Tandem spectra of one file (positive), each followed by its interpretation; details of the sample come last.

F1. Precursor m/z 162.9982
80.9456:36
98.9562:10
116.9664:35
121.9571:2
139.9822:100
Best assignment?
Reads as inorganic or metal-containing ion. Elutes at 496 s.

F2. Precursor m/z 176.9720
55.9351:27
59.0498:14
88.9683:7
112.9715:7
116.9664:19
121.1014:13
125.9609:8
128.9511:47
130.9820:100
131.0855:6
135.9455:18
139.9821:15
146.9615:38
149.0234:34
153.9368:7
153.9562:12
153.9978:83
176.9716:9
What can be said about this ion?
Reads as inorganic or metal-containing ion. Elutes at 499 s.

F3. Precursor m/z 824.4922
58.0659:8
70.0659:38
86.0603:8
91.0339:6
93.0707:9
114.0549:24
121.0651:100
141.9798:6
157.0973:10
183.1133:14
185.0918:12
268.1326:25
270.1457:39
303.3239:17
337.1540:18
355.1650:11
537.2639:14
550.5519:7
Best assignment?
Fragments with one fitting formula: 157.0973 C7H13N2O2+, 121.0651 C8H9O+, 114.0549 C5H8NO2+, 86.0603 C4H8NO+. Elutes at 500 s.

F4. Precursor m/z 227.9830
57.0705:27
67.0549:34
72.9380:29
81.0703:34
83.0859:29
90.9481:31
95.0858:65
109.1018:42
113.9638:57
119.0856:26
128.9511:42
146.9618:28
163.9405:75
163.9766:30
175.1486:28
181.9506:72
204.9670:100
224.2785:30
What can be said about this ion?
Reads as inorganic or metal-containing ion. Elutes at 503 s.

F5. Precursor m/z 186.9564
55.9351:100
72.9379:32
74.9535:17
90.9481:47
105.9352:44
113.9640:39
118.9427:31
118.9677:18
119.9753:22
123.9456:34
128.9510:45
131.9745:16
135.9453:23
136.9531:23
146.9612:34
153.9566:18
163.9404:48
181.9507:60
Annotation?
Reads as inorganic or metal-containing ion. Elutes at 504 s.

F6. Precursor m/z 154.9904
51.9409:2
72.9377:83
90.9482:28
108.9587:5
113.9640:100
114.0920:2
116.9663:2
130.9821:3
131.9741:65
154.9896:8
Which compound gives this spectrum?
Reads as inorganic or metal-containing ion. Elutes at 505 s.

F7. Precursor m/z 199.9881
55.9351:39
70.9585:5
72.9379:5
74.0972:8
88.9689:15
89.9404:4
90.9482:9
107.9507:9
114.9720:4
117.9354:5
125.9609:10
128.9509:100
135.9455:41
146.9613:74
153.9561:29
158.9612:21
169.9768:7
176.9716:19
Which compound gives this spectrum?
Reads as inorganic or metal-containing ion. Elutes at 506 s.

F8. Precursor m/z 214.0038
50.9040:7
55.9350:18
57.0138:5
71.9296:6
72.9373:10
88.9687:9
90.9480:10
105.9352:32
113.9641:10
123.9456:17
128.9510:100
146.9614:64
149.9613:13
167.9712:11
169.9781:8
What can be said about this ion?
Reads as inorganic or metal-containing ion. Elutes at 507 s.

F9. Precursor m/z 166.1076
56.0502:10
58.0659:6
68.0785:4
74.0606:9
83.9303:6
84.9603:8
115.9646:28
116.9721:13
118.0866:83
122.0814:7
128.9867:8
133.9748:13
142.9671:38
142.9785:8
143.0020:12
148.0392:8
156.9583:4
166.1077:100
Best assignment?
The ion is C6H16NO4+. Elutes at 511 s.

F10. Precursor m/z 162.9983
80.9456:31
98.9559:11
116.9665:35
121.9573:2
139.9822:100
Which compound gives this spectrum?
Reads as inorganic or metal-containing ion. Elutes at 518 s.

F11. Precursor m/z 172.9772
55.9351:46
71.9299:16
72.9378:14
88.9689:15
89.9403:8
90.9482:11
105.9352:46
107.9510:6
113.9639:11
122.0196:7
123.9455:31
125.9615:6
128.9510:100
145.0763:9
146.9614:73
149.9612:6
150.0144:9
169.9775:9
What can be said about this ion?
Reads as inorganic or metal-containing ion. Elutes at 522 s.

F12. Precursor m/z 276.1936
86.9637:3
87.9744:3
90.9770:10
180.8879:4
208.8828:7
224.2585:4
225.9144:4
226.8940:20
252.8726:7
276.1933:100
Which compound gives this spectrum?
The ion is C15H27NNaO2+. This ion alone may not settle the call. Elutes at 522 s.

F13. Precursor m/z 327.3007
57.0705:13 <C4H9+>
74.0970:100 <C4H12N+>
75.9326:6
90.9765:6
98.9845:23
140.9693:6
217.8165:31
219.7920:5
219.8166:6
303.3266:8
Best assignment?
Likely formula C19H38N2O2 ([M+H]+, ion C19H39N2O2+). Elutes at 523 s.
Candidates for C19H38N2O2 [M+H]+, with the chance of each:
12% N,N,N',N'-tetraethylundecanediamide, CCN(CC)C(=O)CCCCCCCCCC(=O)N(CC)CC
88% none of these

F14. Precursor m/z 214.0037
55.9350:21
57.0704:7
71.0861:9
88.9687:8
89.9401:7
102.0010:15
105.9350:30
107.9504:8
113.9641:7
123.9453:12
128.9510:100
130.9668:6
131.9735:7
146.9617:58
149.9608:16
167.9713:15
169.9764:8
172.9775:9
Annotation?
Reads as inorganic or metal-containing ion. Elutes at 527 s.

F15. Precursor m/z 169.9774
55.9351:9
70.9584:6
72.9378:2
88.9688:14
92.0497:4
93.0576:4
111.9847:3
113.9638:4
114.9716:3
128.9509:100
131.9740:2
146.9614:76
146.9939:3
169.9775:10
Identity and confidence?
Reads as inorganic or metal-containing ion. Elutes at 529 s.

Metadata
MS platform: Q Exactive HF
Preparation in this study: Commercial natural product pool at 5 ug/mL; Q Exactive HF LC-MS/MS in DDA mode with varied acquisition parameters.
Sample: dose: 5 ug/mL; material: commercial natural products pool; method: DDA, isolation window setting 1
Dataset: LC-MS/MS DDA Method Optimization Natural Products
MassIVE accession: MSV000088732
